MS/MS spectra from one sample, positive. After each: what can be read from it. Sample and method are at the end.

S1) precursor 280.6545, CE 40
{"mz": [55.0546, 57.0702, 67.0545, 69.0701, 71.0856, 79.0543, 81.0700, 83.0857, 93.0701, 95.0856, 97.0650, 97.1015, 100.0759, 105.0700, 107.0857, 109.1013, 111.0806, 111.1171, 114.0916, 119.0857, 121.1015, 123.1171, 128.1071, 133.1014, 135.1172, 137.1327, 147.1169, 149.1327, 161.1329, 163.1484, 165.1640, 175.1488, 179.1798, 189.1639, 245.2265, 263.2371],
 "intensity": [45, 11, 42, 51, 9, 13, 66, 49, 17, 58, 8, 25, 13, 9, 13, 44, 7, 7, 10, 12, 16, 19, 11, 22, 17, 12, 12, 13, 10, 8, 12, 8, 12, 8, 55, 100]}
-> Reads as multiply charged ion. Another ion of the same compound would help confirm this. The spectrum may be mixed. RT = 9.6 min

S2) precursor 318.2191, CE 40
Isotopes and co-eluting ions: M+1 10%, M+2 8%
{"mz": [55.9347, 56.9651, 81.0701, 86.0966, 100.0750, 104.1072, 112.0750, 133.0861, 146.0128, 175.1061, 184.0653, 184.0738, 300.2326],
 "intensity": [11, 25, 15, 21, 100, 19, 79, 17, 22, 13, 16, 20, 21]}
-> Tentatively the lipid FA 18:2 amide (C18H33NO, [M+K]+). Another ion of the same compound would help confirm this. RT = 9.6 min.
Assigned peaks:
81.0701 C6H9+
86.0966 C5H12N+
100.0750 C5H10NO+
104.1072 C5H14NO+
112.0750 C6H10NO+
146.0128 C7H7KO+•

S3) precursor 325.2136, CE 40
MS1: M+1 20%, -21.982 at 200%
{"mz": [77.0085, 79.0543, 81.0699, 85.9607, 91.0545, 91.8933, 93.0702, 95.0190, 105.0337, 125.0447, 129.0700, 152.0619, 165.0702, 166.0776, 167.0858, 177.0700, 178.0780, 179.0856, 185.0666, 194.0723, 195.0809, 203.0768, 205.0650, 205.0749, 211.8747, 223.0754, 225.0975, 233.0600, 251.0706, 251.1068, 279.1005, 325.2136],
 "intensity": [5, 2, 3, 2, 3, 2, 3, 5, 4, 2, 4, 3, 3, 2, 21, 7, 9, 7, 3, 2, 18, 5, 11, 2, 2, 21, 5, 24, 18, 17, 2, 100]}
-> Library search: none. Formula: undetermined. RT = 9.6 min

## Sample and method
Sample origin: Mus musculus
Instrument: Thermo Q Exactive HF hybrid Orbitrap
Sample: time: 2 days; method: positive mode, BEH C18; material: brown adipose tissue; genotype: wild type; treatment: room temperature control 23 C
Dataset: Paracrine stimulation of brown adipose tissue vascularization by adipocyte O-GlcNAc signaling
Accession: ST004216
